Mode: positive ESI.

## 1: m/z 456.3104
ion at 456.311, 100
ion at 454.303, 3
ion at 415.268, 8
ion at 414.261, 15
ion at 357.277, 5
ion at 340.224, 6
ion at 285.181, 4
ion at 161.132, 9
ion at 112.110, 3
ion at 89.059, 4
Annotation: Ion formula probably C28H42NO4+. Estimated probability 0.57. RT = 261 s.
Fragment ions: 161.132: C12H17+; 285.181: C19H25O2+; 340.224: C22H30NO2+; 357.277: C24H37O2+ (loss of C4H5NO2); 414.261: C25H36NO4+ (loss of C3H6); 415.268: C25H37NO4+•; 456.311: C28H42NO4+ (precursor)

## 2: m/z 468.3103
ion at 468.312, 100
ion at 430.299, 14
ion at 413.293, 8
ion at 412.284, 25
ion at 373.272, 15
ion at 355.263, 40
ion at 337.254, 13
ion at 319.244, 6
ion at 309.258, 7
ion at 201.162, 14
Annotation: Ion formula probably C29H42NO4+. Estimated probability 0.59. RT = 261 s.
Fragment ions: 201.162: C15H21+; 309.258: C23H33+; 355.263: C24H35O2+; 373.272: C24H37O3+ (loss of C5H5NO); 412.284: C26H38NO3+ (loss of C3H4O); 413.293: C26H39NO3+•; 468.312: C29H42NO4+ (precursor)

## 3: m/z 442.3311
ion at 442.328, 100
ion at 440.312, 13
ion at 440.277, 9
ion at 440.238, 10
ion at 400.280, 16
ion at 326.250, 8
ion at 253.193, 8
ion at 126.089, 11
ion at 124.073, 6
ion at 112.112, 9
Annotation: Neutral losses: C3H6 to 400.280. Fragments with one fitting formula: 112.112 C7H14N+. RT = 261 s

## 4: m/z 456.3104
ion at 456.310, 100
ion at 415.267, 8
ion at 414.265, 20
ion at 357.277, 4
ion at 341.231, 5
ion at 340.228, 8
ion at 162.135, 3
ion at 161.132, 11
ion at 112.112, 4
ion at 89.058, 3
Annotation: Ion formula probably C28H42NO4+. RT = 262 s

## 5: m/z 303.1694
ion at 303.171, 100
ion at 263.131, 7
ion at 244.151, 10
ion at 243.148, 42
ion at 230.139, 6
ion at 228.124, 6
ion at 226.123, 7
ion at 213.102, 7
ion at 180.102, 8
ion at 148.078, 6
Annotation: Neutral losses: C2H4O2 to 243.148. Candidate ion formulas, none certain: C17H23N2O3+ (46% of fragment height). RT = 263 s

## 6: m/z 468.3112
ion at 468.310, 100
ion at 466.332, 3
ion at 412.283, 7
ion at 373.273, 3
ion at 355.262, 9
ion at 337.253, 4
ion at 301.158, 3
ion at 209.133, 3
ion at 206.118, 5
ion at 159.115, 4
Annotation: Ion formula probably C29H42NO4+. RT = 263 s

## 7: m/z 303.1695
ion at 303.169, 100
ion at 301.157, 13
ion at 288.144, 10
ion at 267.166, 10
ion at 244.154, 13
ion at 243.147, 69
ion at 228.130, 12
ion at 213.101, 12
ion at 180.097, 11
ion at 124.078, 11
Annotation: C17H23N2O3+; most likely C17H22N2O3 as [M+H]+. No structure assigned. Estimated probability 0.83. RT = 265 s.
Fragment ions: 213.101: C13H13N2O+ (loss of C4H10O2); 243.147: C15H19N2O+ (loss of C2H4O2); 288.144: C16H20N2O3+•; 303.169: C17H23N2O3+ (precursor)

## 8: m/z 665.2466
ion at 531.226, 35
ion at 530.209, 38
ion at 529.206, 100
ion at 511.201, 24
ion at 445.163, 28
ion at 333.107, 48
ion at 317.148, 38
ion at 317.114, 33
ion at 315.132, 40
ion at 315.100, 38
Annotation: Candidate ion formulas, none certain: C36H38N2NaO9+ (100% of fragment height). RT = 265 s

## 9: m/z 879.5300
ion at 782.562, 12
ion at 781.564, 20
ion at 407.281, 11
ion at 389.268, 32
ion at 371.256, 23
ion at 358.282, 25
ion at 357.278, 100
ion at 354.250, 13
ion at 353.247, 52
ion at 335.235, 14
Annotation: Ion formula probably C48H79O12S+. Estimated probability 0.64. RT = 268 s.
Fragment ions: 335.235: C24H31O+; 407.281: C21H43O5S+; 782.562: C48H78O8+•

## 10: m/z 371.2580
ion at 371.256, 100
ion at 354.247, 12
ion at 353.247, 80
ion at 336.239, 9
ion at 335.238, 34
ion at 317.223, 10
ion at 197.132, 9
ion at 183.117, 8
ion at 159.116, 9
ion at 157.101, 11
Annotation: Ion formula C24H35O3+; adduct and structure open. A better scan would help confirm this. Estimated probability 0.98. RT = 269 s.
Fragment ions: 157.101: C12H13+; 159.116: C12H15+; 197.132: C15H17+; 317.223: C24H29+ (loss of 3 H2O); 353.247: C24H33O2+ (loss of H2O); 371.256: C24H35O3+ (precursor)

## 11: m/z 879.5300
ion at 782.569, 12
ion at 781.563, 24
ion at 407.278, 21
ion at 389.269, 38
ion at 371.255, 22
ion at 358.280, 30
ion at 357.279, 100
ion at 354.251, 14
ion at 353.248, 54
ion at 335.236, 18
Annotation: Ion formula probably C48H79O12S+. Estimated probability 0.64. RT = 270 s.
Fragment ions: 371.255: C24H35O3+

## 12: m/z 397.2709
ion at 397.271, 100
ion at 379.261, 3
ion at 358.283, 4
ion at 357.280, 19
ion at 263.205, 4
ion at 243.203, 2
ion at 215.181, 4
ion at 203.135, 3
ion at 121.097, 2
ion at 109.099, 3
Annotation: Ion formula C24H38NaO3+; adduct and structure open. This ion alone may not settle the call. RT = 270 s

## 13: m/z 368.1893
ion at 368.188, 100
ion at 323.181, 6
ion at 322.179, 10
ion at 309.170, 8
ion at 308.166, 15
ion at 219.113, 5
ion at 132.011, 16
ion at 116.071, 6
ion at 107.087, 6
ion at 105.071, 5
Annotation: C19H30NO4S+; most likely C19H29NO4S as [M+H]+. No structure assigned. Estimated probability 0.82. RT = 271 s.
Fragment ions: 116.071: C5H10NO2+; 132.011: C4H6NO2S+; 308.166: C17H26NO2S+ (loss of C2H4O2); 322.179: C18H28NO2S+ (loss of CH2O2); 368.188: C19H30NO4S+ (precursor)

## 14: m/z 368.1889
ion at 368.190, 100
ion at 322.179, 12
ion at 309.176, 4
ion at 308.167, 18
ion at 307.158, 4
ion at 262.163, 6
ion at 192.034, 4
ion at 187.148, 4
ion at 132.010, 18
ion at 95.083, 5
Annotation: Neutral losses: C2H4O2 to 308.167. RT = 272 s

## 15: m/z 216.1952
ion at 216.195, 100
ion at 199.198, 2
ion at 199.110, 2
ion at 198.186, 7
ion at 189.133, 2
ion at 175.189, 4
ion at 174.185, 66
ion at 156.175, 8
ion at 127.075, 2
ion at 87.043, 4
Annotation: C12H26NO2+; most likely C12H25NO2 as [M+H]+. No structure assigned. A better scan would help confirm this. Estimated probability 0.92. RT = 275 s.
Fragment ions: 87.043: C4H7O2+; 174.185: C10H24NO+ (loss of C2H2O); 216.195: C12H26NO2+ (precursor)
Structure candidates for C12H25NO2 [M+H]+, most likely first: CC(=O)NCCCCCCCCCCO (in silico) (0.13); CCCCCCCCN(CCO)C(C)=O (in silico) (0.04); something else (0.83)

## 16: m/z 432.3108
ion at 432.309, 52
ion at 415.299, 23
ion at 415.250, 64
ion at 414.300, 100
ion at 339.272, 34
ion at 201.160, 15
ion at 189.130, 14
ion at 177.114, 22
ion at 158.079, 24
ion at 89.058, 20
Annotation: Ion formula C26H42NO4+; adduct and structure open. RT = 276 s

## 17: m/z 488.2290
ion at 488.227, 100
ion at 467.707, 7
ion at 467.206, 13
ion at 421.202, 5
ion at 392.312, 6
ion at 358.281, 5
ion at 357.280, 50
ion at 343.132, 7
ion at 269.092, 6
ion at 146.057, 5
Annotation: No annotation. RT = 277 s

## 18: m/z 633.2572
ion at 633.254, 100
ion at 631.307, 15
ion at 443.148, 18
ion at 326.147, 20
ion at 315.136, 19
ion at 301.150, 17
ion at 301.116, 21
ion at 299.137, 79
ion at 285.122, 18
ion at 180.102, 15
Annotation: Ion formula probably C33H37N4O9+. This spectrum alone may not be enough to confirm it. Estimated probability 0.58. RT = 278 s.
Fragment ions: 285.122: C16H17N2O3+; 299.137: C17H19N2O3+; 301.116: C16H17N2O4+; 326.147: C18H20N3O3+; 633.254: C33H37N4O9+ (precursor)

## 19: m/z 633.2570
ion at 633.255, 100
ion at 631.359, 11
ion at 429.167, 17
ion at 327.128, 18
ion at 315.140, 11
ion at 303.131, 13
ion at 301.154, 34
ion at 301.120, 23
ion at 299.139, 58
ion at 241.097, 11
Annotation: Ion formula probably C33H37N4O9+. This spectrum alone may not be enough to confirm it. Estimated probability 0.55. RT = 280 s.
Fragment ions: 241.097: C14H13N2O2+; 301.154: C17H21N2O3+; 303.131: C16H19N2O4+; 327.128: C13H19N4O6+; 429.167: C27H25O5+; 633.255: C33H37N4O9+ (precursor)

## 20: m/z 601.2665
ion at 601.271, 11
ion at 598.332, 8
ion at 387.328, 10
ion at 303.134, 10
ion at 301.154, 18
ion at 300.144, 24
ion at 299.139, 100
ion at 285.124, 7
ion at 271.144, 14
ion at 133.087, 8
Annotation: Ion formula probably C33H37N4O7+. A better scan would help confirm this. Estimated probability 0.74. RT = 281 s.
Fragment ions: 285.124: C21H17O+; 299.139: C17H19N2O3+; 301.154: C17H21N2O3+

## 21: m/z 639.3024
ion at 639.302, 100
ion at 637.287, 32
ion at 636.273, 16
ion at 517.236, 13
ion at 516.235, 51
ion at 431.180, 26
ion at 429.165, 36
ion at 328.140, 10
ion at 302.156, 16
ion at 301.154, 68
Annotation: Candidate ion formulas, none certain: C33H43N4O9+ (100% of fragment height). RT = 283 s

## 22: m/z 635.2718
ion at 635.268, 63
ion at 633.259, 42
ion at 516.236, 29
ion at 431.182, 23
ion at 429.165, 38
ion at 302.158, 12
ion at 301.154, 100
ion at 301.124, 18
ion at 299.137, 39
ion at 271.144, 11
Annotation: Ion formula probably C36H38F3N2O5+. Estimated probability 0.59. RT = 283 s.
Structure candidates for C36H34F3NO5 [M+NH4]+, most likely first: COc1ccc(-c2ccc(C(=O)O)cc2C)cc1-c1ccc(C)cc1CN1C(=O)OC(c2cc(C)cc(C(F)(F)F)c2)C1(C)C (0.20); something else (0.80)

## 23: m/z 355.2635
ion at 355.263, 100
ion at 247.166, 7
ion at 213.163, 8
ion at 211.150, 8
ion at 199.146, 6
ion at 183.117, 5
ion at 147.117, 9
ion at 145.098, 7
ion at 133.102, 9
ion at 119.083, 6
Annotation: C24H35O2+; most likely C24H38O4 as [M+H-2H2O]+. No structure assigned. Estimated probability 0.72. RT = 284 s.
Fragment ions: 119.083: C9H11+; 147.117: C11H15+; 183.117: C14H15+; 199.146: C15H19+; 213.163: C16H21+; 247.166: C16H23O2+; 355.263: C24H35O2+ (precursor)
Structure candidates for C24H38O4 [M+H-2H2O]+, most likely first: Apocholic acid, CC(CCC(=O)O)C1CCC2=C3CCC4CC(O)CCC4(C)C3CC(O)C21C (0.17); CC(CCC(=O)O)C1CCC2C3C(O)CC4CCC=CC4(C)C3CC(O)C12C (0.07); something else (0.76)

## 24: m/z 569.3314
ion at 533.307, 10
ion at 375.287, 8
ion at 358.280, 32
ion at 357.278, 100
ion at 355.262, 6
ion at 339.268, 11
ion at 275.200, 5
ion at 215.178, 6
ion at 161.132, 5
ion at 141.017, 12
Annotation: [M+H]+ of C30H48O10; probably CC(CCC(=O)O)C1CCC2C3C(O)CC4CC(OC5OC(C(=O)O)C(O)C(O)C5O)CCC4(C)C3CCC12C or a near isomer. Estimated probability 0.80. RT = 284 s.
Fragment ions: 141.017: C6H5O4+; 161.132: C12H17+; 215.178: C16H23+; 275.200: C18H27O2+; 339.268: C24H35O+; 355.262: C24H35O2+; 357.278: C24H37O2+; 375.287: C24H39O3+; 533.307: C30H45O8+ (loss of 2 H2O)

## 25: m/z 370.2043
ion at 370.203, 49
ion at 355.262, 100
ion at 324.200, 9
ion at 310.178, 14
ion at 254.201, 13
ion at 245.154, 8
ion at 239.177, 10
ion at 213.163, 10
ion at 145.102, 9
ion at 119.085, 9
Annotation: Ion formula probably C19H32NO4S+. A better scan would help confirm this. Some main peaks are unassigned, so the spectrum may be mixed. RT = 285 s

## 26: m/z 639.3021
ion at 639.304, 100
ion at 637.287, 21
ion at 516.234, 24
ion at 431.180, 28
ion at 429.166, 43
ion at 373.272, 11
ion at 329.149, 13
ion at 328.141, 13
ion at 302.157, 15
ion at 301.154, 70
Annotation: Candidate ion formulas, none certain: C33H43N4O9+ (100% of fragment height). RT = 285 s

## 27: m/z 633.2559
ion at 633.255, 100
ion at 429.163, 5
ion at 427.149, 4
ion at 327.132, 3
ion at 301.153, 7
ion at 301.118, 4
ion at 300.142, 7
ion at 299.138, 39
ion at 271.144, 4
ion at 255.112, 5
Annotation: Ion formula probably C33H37N4O9+. Estimated probability 0.66. RT = 287 s.
Fragment ions: 255.112: C15H15N2O2+; 299.138: C17H19N2O3+; 301.153: C17H21N2O3+; 327.132: C18H19N2O4+; 429.163: C22H25N2O7+; 633.255: C33H37N4O9+ (precursor)

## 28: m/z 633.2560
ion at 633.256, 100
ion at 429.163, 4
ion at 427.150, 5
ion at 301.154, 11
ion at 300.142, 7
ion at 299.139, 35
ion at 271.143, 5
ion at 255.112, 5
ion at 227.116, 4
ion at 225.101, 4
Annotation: Ion formula probably C33H37N4O9+. Estimated probability 0.54. RT = 288 s.
Fragment ions: 225.101: C14H13N2O+; 227.116: C14H15N2O+; 255.112: C15H15N2O2+; 271.143: C16H19N2O2+; 301.154: C17H21N2O3+; 429.163: C22H25N2O7+; 633.256: C33H37N4O9+ (precursor)

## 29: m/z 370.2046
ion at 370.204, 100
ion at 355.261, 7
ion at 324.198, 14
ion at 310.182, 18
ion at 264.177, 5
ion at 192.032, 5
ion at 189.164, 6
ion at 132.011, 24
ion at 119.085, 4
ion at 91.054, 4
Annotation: Ion formula probably C19H32NO4S+. Estimated probability 0.61. RT = 288 s.
Fragment ions: 91.054: C7H7+; 119.085: C9H11+; 132.011: C4H6NO2S+; 189.164: C14H21+; 192.032: C6H10NO4S+; 264.177: C16H26NS+; 310.182: C17H28NO2S+ (loss of C2H4O2); 324.198: C18H30NO2S+ (loss of CH2O2); 370.204: C19H32NO4S+ (precursor)

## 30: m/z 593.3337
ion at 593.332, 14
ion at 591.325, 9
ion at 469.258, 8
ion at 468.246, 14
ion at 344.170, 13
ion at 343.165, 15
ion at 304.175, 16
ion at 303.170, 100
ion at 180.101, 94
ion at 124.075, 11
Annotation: [M+H]+ of C33H44N4O6; best candidate, uncertain: Urobilinogen, CCC1=C(C)C(Cc2[nH]c(Cc3[nH]c(CC4NC(=O)C(C)=C4CC)c(C)c3CCC(=O)O)c(CCC(=O)O)c2C)NC1=O. Estimated probability 0.67. RT = 288 s.
Fragment ions: 124.075: C7H10NO+; 180.101: C10H14NO2+; 344.170: C19H24N2O4+•; 468.246: C26H34N3O5+; 593.332: C33H45N4O6+ (precursor)
Structure candidates for C33H44N4O6 [M+H]+, most likely first: Urobilinogen, CCC1=C(C)C(Cc2[nH]c(Cc3[nH]c(CC4NC(=O)C(C)=C4CC)c(C)c3CCC(=O)O)c(CCC(=O)O)c2C)NC1=O (0.67); CCC1=C(C)C(Cc2[nH]c(Cc3[nH]c(CC4NC(=O)C(CC)=C4C)c(C)c3CCC(=O)O)c(CCC(=O)O)c2C)NC1=O (0.06); something else (0.27)

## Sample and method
Sample origin: Homo sapiens
Mass spectrometer: maXis impact HD
Preparation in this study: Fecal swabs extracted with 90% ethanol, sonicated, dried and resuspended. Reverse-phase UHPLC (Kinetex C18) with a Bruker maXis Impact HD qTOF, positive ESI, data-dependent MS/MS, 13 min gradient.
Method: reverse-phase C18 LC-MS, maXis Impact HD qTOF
Extract: 90% ethanol-water
Material: stool (fecal swab)
Study: American Gut Phase 1 - Metabolomics
Accession: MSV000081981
